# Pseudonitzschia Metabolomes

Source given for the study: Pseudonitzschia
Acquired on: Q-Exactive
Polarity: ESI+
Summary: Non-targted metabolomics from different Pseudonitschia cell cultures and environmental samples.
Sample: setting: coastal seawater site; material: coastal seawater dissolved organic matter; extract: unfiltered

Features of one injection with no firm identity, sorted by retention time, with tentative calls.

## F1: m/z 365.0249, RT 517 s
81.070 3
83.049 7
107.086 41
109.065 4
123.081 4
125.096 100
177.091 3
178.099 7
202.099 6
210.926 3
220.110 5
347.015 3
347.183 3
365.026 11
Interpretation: Low-mass fragments fit 107.086 C8H11+.

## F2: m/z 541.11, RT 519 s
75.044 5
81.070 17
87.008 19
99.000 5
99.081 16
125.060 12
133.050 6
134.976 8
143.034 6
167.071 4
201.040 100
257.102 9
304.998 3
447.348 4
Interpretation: Low-mass fragments fit 87.008 C3H3O3+, 81.070 C6H9+, 75.044 C3H7O2+.

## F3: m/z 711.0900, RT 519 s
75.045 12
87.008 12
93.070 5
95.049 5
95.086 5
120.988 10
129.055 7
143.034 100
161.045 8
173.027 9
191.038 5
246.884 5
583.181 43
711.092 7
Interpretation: Low-mass fragments fit 95.086 C7H11+, 93.070 C7H9+, 87.008 C3H3O3+, 75.045 C3H7O2+.

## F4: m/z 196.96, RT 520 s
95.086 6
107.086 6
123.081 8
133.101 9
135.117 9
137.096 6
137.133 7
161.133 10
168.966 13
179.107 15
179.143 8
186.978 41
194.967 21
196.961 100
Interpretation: Not annotated.

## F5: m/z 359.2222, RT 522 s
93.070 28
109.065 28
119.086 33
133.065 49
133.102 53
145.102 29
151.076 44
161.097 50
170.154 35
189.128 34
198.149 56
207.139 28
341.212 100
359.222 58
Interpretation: Low-mass fragments fit 145.102 C11H13+, 133.102 C10H13+, 119.086 C9H11+, 109.065 C7H9O+, 93.070 C7H9+.

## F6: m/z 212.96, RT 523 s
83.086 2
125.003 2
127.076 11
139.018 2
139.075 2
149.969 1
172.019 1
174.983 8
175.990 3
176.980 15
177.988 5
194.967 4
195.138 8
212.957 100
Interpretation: No confident match or formula.

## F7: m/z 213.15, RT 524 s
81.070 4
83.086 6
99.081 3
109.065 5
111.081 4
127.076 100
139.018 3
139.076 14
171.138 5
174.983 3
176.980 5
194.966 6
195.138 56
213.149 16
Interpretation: Low-mass fragments fit 83.086 C6H11+.

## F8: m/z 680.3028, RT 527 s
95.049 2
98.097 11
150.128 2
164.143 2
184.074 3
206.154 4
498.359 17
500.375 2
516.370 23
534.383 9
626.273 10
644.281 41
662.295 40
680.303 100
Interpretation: Low-mass fragments fit 164.143 C11H18N+, 150.128 C10H16N+, 98.097 C6H12N+.

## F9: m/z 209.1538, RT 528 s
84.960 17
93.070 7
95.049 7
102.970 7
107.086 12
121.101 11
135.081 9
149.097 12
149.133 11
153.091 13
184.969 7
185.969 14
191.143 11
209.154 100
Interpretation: Low-mass fragments fit 149.133 C11H17+, 149.097 C10H13O+, 121.101 C9H13+, 107.086 C8H11+, 93.070 C7H9+.

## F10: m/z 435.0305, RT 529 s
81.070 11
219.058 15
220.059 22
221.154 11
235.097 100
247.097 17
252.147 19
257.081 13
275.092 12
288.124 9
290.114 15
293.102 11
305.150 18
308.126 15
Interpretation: Low-mass fragments fit 81.070 C6H9+.

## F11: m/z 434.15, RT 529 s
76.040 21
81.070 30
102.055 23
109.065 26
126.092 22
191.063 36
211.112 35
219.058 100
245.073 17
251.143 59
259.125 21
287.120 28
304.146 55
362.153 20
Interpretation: Low-mass fragments fit 102.055 C4H8NO2+, 81.070 C6H9+, 76.040 C2H6NO2+.

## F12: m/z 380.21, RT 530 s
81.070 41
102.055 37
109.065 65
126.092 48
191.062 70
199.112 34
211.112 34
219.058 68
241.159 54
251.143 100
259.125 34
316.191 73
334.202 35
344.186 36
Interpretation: Low-mass fragments fit 102.055 C4H8NO2+, 81.070 C6H9+.

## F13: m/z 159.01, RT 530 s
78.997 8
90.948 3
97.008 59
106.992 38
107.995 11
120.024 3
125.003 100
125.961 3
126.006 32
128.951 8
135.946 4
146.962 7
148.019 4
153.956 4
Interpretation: Reads as calcium adduct ion (CaC6H5N3+).

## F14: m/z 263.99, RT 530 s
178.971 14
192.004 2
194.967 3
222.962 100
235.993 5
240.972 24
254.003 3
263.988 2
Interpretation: Reads as inorganic or metal-containing ion.

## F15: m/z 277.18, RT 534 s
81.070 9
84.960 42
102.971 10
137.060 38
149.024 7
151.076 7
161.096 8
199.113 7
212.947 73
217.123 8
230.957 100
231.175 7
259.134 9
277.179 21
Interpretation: Low-mass fragments fit 81.070 C6H9+.

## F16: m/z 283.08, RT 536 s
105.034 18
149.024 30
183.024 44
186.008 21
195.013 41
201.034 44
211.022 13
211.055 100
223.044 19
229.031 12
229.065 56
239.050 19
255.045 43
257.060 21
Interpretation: No annotation.

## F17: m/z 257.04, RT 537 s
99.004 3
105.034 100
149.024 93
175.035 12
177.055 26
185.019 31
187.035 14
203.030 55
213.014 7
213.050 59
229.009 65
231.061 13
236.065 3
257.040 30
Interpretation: Unassigned.

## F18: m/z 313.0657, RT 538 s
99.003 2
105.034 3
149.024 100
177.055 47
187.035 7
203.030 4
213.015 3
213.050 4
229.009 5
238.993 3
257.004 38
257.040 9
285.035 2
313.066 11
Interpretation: Unknown.

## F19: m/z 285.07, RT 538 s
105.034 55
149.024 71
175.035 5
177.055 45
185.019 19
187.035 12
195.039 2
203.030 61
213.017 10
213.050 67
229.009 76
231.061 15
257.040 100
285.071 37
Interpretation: Reads as calcium adduct ion (CaC9H17N4O2S+).

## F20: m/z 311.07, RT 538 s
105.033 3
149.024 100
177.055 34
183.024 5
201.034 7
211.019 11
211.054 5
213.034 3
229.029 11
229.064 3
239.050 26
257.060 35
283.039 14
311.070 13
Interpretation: Reads as calcium adduct ion (CaC15H15N2O3+).

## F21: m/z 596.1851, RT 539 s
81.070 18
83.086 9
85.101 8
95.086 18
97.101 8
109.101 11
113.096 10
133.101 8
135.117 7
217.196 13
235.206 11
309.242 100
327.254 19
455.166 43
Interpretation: Low-mass fragments fit 135.117 C10H15+, 133.101 C10H13+, 109.101 C8H13+, 97.101 C7H13+, 95.086 C7H11+, 85.101 C6H13+, 83.086 C6H11+, 81.070 C6H9+.

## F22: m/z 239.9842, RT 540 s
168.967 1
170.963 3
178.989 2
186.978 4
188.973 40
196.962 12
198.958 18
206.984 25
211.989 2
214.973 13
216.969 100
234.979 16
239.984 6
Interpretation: Reads as inorganic or metal-containing ion.

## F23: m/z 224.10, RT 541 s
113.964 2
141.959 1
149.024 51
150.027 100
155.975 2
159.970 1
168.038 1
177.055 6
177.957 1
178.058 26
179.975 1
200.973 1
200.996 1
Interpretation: The ion is C12H15O4+. The selected precursor is its M+1 isotope peak.

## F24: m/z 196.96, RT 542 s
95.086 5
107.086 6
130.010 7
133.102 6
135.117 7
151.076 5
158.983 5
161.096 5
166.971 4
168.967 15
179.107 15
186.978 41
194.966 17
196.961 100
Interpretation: Not annotated.

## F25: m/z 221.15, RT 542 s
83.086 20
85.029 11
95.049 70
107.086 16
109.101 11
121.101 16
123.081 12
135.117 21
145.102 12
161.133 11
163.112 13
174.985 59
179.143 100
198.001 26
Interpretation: Low-mass fragments fit 109.101 C8H13+, 85.029 C4H5O2+, 83.086 C6H11+.

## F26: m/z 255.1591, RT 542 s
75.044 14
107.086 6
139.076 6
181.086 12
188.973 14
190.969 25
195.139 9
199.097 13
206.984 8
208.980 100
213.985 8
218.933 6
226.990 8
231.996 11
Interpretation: Low-mass fragments fit 107.086 C8H11+, 75.044 C3H7O2+.

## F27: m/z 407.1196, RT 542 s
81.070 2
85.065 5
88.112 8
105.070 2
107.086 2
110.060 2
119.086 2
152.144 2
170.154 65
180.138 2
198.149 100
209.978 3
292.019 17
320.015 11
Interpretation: Low-mass fragments fit 88.112 C5H14N+.

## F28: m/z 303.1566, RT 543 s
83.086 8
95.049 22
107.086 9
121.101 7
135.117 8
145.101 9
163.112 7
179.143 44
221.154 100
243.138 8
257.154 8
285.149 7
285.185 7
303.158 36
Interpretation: Low-mass fragments fit 145.101 C11H13+, 135.117 C10H15+, 121.101 C9H13+, 107.086 C8H11+, 83.086 C6H11+.

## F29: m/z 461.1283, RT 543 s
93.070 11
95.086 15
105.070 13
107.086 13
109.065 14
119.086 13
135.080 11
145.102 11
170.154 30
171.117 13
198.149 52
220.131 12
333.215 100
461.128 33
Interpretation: Low-mass fragments fit 171.117 C13H15+, 145.102 C11H13+, 119.086 C9H11+, 109.065 C7H9O+, 107.086 C8H11+, 105.070 C8H9+, 95.086 C7H11+, 93.070 C7H9+.
